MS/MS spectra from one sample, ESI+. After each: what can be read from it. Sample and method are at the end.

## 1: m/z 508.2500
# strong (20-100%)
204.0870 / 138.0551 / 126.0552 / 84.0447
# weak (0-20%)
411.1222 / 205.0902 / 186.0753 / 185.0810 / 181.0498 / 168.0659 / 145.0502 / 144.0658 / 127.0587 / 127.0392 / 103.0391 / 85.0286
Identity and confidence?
By mass alone: 168.0659 C8H10NO3+, 84.0447 C4H6NO+. Commonly read as 84.0447 (glutamate or glutamine fragment), though other structures fit. Ranked ion formulas (unconfirmed): C21H38N3O11+ (90% of fragment height). tR 125 s.

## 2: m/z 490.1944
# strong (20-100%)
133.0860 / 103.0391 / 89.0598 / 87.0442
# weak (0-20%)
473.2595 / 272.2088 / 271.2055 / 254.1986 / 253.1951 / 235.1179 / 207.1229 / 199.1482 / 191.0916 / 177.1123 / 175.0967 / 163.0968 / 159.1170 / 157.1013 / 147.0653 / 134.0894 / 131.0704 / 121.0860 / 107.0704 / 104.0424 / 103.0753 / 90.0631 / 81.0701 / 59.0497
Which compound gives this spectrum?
By mass alone: 103.0391 C4H7O3+, 89.0598 C4H9O2+, 87.0442 C4H7O2+. Commonly read as 89.0598 (polyethylene glycol unit), though other structures fit. Ranked ion formulas (unconfirmed): C21H32NO12+ (91% of fragment height). tR 118 s.

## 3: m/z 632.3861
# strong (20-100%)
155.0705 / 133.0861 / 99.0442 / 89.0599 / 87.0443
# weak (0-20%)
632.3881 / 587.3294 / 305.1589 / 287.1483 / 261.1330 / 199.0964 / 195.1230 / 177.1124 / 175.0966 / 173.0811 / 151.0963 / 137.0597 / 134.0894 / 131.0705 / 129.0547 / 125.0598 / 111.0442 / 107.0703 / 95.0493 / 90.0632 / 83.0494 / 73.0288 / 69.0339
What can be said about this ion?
Peaks explained: 155.0705 C8H11O3+, 133.0861 C6H13O3+, 111.0442 C6H7O2+, 99.0442 C5H7O2+, 89.0599 C4H9O2+, 87.0443 C4H7O2+. Ion formula probably C28H58NO14+. tR 123 s.

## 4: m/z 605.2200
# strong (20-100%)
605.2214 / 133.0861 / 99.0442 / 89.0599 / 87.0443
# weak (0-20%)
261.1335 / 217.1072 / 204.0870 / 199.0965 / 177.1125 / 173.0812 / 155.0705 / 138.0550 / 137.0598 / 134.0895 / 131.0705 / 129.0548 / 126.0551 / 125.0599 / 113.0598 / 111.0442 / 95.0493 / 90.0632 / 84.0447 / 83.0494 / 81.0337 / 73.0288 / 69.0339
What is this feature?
[M+Na]+ of C28H38O13; a weak lead is Lyoniresinol 9'-glucoside, COc1cc(C2c3c(cc(OC)c(O)c3OC)CC(CO)C2COC2OC(CO)C(O)C(O)C2O)cc(OC)c1O or something close to it. This scan alone may not settle the call. tR 121 s.
Chance of each structure for C28H38O13 [M+Na]+: Lyoniresinol 9'-glucoside, COc1cc(C2c3c(cc(OC)c(O)c3OC)CC(CO)C2COC2OC(CO)C(O)C(O)C2O)cc(OC)c1O (0.21) | Lyoniresinol 9-glucoside, COc1cc(C2c3c(cc(OC)c(O)c3OC)CC(COC3OC(CO)C(O)C(O)C3O)C2CO)cc(OC)c1O (0.04) | COc1cc(C2c3c(cc(OC)c(O)c3OC)CC(CO)C2C2(OC)OC(CO)C(O)C(O)C2O)cc(OC)c1O (0.03) | other (0.72)

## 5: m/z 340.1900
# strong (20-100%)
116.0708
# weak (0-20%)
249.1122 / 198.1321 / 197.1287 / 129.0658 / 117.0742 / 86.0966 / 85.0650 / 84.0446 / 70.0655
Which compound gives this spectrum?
Ranked ion formulas (unconfirmed): C13H30N3O5S+ (92% of fragment height). The first would be C13H29N3O5S as [M+H]+. Assuming C13H30N3O5S+: fragment formulas: 197.1287 C10H17N2O2+, 116.0708 C5H10NO2+. tR 120 s.

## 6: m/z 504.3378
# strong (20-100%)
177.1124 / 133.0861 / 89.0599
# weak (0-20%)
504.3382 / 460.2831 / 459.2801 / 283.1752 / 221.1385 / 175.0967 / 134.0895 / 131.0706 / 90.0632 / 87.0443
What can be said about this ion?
Losses from the precursor: C2H7N to 459.2801. Peaks explained: 459.2801 C20H43O11+, 221.1385 C10H21O5+, 177.1124 C8H17O4+, 133.0861 C6H13O3+, 89.0599 C4H9O2+, 87.0443 C4H7O2+. Tentatively CCOCCOCCOCCOCCOCCOCCOCCOCCOCCOCCO (C22H46O11, [M+NH4]+). Class: Organooxygen compounds. tR 118 s.
Chance of each structure for C22H46O11 [M+NH4]+: CCOCCOCCOCCOCCOCCOCCOCCOCCOCCOCCO (0.64) | OCCOCCOCCOCCOCCCCOCCOCCOCCOCCOCCO (0.03) | other (0.33)

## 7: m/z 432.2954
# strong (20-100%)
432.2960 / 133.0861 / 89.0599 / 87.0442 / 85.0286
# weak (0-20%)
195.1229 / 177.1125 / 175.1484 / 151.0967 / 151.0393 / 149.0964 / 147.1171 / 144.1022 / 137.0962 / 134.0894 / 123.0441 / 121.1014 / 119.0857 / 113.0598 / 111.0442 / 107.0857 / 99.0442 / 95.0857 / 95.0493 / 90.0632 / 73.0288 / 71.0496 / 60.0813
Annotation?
By mass alone: 107.0857 C8H11+, 89.0599 C4H9O2+, 87.0442 C4H7O2+, 85.0286 C4H5O2+, 60.0813 C3H10N+. Commonly read as 89.0599 (polyethylene glycol unit), 85.0286 (the acylcarnitine marker), though other structures fit. Ranked ion formulas (unconfirmed): C22H42NO7+ (96% of fragment height). tR 122 s.

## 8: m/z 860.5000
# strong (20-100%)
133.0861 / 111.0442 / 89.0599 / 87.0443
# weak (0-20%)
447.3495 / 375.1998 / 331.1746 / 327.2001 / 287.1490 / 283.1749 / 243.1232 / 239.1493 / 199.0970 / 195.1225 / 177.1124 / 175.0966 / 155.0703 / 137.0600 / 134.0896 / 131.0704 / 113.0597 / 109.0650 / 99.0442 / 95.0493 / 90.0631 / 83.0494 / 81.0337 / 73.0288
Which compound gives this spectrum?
By mass alone: 89.0599 C4H9O2+, 87.0443 C4H7O2+, 73.0288 C3H5O2+. Commonly read as 89.0599 (polyethylene glycol unit), though other structures fit. tR 124 s.

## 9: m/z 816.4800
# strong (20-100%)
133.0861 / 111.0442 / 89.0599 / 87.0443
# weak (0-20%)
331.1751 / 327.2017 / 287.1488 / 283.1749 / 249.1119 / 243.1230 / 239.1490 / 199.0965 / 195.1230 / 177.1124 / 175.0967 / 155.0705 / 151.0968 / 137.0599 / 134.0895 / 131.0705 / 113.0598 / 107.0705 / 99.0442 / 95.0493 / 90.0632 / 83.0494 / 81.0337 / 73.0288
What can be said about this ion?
By mass alone: 89.0599 C4H9O2+, 87.0443 C4H7O2+, 73.0288 C3H5O2+. Commonly read as 89.0599 (polyethylene glycol unit), though other structures fit. tR 121 s.

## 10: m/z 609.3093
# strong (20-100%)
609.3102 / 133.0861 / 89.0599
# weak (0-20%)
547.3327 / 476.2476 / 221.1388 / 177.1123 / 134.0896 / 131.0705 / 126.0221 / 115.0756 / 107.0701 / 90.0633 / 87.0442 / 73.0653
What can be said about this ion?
C26H50NaO14+; most likely C26H50O14 as [M+Na]+. No structure assigned. This ion alone may not settle the call. tR 124 s.

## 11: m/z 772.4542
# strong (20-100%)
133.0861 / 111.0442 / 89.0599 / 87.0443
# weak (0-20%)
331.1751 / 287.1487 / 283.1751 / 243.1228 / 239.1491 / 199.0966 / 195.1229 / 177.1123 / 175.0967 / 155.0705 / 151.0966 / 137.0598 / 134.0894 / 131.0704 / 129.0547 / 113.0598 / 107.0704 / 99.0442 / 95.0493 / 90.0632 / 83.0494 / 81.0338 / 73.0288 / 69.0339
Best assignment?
By mass alone: 89.0599 C4H9O2+, 87.0443 C4H7O2+, 73.0288 C3H5O2+. Commonly read as 89.0599 (polyethylene glycol unit), though other structures fit. tR 118 s.

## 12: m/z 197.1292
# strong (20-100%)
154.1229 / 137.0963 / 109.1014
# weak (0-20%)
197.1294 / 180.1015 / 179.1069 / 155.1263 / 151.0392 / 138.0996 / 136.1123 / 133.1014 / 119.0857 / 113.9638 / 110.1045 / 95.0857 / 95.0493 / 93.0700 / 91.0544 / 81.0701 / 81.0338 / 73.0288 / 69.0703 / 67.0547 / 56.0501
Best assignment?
Losses from the precursor: HNCO to 154.1229. C10H17N2O2+; most likely C10H16N2O2 as [M+H]+. No structure assigned. tR 117 s.

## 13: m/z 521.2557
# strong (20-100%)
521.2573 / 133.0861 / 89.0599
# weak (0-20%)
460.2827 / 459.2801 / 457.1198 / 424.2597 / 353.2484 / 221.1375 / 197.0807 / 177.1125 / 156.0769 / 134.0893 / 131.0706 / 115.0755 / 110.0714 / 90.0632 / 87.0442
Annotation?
C22H42NaO12+; most likely C22H42O12 as [M+Na]+. No structure assigned. This ion alone may not settle the call. tR 117 s.

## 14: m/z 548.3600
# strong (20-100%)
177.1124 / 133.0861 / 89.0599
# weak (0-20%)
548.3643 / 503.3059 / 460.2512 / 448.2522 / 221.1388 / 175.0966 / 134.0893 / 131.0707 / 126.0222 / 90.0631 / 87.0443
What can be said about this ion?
By mass alone: 89.0599 C4H9O2+, 87.0443 C4H7O2+. Commonly read as 89.0599 (polyethylene glycol unit), though other structures fit. tR 122 s.

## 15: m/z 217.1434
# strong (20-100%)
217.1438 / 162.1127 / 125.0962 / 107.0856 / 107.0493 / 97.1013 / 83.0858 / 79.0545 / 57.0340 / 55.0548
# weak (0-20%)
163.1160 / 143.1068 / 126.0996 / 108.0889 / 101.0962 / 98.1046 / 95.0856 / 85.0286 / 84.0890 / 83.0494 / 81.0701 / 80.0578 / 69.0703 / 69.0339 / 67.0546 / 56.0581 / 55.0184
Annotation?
Fragments: 125.0962 C8H13O+, 107.0856 C8H11+, 97.1013 C7H13+, 83.0858 C6H11+, 79.0545 C6H7+, 55.0548 C4H7+. Tentatively the lipid MG 8:0;O (C11H22O5, [M+H-H2O]+). tR 120 s.

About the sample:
Organism or sample type: Homo sapiens
MS platform: Q Exactive
Material: feces
Extract: ethanol-water (9:1)
Time: day 4
Method: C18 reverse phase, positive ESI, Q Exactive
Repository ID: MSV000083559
